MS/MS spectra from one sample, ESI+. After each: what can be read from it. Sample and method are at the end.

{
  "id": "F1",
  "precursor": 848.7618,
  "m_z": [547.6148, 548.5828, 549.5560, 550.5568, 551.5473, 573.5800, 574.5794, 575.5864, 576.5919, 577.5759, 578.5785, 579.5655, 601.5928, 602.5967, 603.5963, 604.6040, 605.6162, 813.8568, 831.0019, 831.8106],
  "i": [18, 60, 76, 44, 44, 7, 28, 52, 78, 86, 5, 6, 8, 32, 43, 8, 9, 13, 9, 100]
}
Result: Tentative composition C53H100NO6+. What was isolated is the M+2 isotope of that ion. RT = 69.8 min

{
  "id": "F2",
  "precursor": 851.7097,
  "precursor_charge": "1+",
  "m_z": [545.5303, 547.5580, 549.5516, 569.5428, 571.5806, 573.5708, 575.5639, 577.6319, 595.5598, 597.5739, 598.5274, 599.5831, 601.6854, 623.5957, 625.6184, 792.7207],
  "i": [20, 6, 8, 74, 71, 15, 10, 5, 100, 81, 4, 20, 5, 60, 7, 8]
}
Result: Tentative composition C53H96NaO6+. A better scan would help confirm this. RT = 69.9 min

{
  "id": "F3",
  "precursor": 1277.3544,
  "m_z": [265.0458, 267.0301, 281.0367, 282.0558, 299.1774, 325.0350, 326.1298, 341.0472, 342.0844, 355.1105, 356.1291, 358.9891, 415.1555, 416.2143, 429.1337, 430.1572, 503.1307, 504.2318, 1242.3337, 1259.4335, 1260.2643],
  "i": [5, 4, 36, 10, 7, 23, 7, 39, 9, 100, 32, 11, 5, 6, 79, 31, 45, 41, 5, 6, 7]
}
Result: Likely siloxane background ion. A better scan would help confirm this. RT = 70.0 min

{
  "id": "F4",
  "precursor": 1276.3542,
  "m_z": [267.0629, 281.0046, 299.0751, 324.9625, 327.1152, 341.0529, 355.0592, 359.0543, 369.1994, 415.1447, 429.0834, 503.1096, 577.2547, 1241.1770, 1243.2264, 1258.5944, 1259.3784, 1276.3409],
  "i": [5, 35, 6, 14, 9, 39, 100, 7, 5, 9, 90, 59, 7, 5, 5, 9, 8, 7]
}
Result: Likely siloxane background ion. A better scan would help confirm this. RT = 70.0 min

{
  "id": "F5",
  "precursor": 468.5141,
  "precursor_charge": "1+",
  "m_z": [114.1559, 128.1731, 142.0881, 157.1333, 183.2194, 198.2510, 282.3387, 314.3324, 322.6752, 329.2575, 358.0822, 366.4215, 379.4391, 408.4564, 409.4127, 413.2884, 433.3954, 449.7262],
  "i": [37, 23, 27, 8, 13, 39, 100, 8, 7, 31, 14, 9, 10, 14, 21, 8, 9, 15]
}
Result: Composition C31H66NO+; not identified further. A better scan would help confirm this. Some main peaks are unassigned, so the spectrum may be mixed. RT = 70.0 min

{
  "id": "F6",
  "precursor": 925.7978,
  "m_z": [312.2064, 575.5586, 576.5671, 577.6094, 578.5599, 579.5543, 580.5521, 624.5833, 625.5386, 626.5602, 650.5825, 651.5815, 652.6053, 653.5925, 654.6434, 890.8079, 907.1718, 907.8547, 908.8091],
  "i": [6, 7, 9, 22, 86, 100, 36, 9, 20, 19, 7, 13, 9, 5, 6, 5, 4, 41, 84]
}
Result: Tentative composition C58H105N2O6+. This ion alone may not settle the call. RT = 70.2 min

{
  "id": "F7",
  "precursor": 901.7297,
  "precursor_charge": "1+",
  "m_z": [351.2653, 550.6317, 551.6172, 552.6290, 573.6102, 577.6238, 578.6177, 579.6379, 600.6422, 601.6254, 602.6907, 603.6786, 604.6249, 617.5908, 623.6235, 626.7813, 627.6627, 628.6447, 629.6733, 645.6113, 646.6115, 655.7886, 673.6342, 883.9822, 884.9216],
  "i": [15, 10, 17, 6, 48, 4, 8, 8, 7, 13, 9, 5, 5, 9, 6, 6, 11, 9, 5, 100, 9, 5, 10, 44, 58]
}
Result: Tentative composition C57H98NaO6+. A better scan would help confirm this. RT = 70.2 min

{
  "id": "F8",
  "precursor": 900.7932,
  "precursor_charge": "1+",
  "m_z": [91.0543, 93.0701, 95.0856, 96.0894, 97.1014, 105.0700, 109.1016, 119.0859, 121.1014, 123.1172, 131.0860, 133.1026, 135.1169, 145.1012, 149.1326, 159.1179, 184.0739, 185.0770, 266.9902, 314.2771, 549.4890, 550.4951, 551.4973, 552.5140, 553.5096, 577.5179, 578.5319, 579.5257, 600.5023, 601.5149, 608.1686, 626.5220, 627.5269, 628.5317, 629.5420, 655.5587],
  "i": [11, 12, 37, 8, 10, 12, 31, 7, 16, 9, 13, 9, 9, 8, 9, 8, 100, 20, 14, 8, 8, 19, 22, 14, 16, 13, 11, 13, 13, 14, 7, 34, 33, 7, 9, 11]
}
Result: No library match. Formula: undetermined. Low-mass fragments fit 149.1326 C11H17+, 145.1012 C11H13+, 135.1169 C10H15+, 131.0860 C10H11+, 123.1172 C9H15+, 121.1014 C9H13+, 119.0859 C9H11+, 109.1016 C8H13+, 105.0700 C8H9+, 97.1014 C7H13+, 95.0856 C7H11+, 93.0701 C7H9+, 91.0543 C7H7+. RT = 70.3 min

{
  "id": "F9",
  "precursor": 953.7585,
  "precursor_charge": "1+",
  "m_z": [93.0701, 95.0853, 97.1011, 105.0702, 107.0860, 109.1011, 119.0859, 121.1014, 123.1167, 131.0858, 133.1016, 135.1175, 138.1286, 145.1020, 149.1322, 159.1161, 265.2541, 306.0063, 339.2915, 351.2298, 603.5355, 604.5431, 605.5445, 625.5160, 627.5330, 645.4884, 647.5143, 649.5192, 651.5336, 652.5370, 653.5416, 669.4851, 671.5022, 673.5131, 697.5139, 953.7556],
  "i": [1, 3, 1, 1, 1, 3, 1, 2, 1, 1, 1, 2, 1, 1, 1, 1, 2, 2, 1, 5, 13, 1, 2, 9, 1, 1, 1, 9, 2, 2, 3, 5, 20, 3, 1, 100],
  "annotation": ["C7H9+", "C7H11+", "C7H13+", "C8H9+", "C8H11+", "C8H13+", "C9H11+", "C9H13+", "C9H15+", "C10H11+", "C10H13+", "C10H15+", "", "C11H13+", "C11H17+", "", "C18H33O+", "", "", "C22H32NaO2+", "", "", "", "C39H70NaO4+", "C39H72NaO4+", "", "", "", "", "", "", "C43H66NaO4+", "", "", "", "C61H102NaO6+ (precursor)"]
}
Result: Tentative composition C61H102NaO6+. RT = 70.3 min

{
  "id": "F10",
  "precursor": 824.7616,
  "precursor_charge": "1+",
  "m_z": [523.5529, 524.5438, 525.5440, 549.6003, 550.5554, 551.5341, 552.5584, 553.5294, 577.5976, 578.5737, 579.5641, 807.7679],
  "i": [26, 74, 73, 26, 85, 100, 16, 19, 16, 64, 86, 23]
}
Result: Tentative composition C51H100NO6+. What was isolated is the M+2 isotope of that ion. RT = 70.4 min

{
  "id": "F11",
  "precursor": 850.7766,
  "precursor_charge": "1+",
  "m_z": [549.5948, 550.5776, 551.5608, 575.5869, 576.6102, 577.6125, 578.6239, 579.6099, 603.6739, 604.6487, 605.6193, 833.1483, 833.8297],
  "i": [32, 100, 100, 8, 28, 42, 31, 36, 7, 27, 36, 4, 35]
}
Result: Tentative composition C53H102NO6+. What was isolated is the M+2 isotope of that ion. RT = 70.4 min

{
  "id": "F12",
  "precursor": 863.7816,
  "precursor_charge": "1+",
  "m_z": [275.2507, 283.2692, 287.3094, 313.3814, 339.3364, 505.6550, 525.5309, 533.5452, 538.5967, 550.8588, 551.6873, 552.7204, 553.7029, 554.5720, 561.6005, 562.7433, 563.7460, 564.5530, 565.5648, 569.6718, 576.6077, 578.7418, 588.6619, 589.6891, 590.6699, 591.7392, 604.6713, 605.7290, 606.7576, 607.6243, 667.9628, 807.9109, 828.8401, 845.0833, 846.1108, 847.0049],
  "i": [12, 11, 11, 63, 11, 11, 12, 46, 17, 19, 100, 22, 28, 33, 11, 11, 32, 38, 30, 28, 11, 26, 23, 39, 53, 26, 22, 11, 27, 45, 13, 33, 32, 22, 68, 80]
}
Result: Tentative composition C53H103N2O6+. This ion alone may not settle the call. RT = 70.4 min

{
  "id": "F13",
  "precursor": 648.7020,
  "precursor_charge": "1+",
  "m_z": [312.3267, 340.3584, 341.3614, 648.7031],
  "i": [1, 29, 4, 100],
  "annotation": ["C20H42NO+", "C22H46NO+", "", "C44H90NO+ (precursor)"]
}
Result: [M+H]+ of C44H89NO; a weak lead is N-docosyldocosanamide, CCCCCCCCCCCCCCCCCCCCCCNC(=O)CCCCCCCCCCCCCCCCCCCCC or something close to it. RT = 70.4 min.
Structure candidates for C44H89NO [M+H]+, most likely first: N-docosyldocosanamide, CCCCCCCCCCCCCCCCCCCCCCNC(=O)CCCCCCCCCCCCCCCCCCCCC (0.51) | none of these (0.49)

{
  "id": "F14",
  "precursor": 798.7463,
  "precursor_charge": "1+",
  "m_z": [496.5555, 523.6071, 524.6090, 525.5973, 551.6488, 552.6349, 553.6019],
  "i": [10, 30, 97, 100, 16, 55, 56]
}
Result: Tentative composition C49H98NO6+. What was isolated is the M+2 isotope of that ion. RT = 70.4 min

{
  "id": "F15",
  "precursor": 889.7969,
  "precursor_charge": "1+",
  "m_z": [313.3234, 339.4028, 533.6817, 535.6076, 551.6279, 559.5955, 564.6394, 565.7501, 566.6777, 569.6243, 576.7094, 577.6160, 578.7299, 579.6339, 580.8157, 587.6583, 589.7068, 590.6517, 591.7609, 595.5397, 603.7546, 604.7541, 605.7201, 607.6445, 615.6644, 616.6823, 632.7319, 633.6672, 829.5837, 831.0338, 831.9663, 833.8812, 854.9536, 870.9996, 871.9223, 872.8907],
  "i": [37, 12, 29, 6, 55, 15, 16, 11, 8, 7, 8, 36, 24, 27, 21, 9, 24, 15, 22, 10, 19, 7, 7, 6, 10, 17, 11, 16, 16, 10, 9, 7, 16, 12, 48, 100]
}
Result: Tentative composition C55H105N2O6+. This ion alone may not settle the call. RT = 70.4 min

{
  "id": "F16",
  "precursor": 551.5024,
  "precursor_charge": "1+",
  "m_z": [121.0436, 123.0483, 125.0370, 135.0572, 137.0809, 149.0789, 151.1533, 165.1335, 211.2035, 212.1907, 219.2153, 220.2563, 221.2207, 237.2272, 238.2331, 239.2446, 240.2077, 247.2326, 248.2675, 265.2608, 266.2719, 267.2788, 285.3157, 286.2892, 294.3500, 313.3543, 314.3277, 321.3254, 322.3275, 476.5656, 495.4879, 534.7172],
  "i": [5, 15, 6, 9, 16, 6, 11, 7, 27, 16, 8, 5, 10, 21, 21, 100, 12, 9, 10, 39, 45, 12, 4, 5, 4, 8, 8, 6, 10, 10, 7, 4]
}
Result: Tentative composition C35H67O4+. A better scan would help confirm this. RT = 70.4 min

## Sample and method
Sample origin: Homo sapiens
Mass spectrometer: LTQ Orbitrap Velos
Time: 0 hours
Treatment: icMERS-CoV infection
Material: Calu-3 2B4 cells
Method: lipidomics, positive mode
Data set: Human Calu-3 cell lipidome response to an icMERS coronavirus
Keywords: omics, lipidomics, MERS-CoV, CoronaMassKB
Repository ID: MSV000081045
